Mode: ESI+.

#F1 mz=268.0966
117.9340 2
165.1454 2
181.1827 2
184.1118 9 "C13H14N+ loss of C3O3"
207.2295 2
212.1068 14 "C14H14NO+ loss of C2O2"
240.1033 2
241.8482 2
264.3092 2
268.0966 100 "C16H14NO3+ (precursor)"
ID: Composition C16H14NO3+; not identified further. A better scan would help confirm this. Confidence 0.97. It comes off at 341 s.
Structure candidates for C16H15NO4 [M+H-H2O]+, most likely first: 30% Coumarin 343, O=C(O)c1cc2cc3c4c(c2oc1=O)CCCN4CCC3; 70% other

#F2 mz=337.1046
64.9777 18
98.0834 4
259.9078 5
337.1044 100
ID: Best ion formula, uncertain: C18H18NaO5+. A better scan would help confirm this. It comes off at 354 s.

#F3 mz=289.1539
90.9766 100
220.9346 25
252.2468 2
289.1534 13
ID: Best ion formula, uncertain: C12H27NaO4P+. A better scan would help confirm this. Much of the strong signal is not assigned to this ion. It comes off at 373 s.

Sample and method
Instrument: Q Exactive
Sample metadata: method: C18 reversed-phase, positive mode, Q Exactive DDA; run type: pooled QC
Study: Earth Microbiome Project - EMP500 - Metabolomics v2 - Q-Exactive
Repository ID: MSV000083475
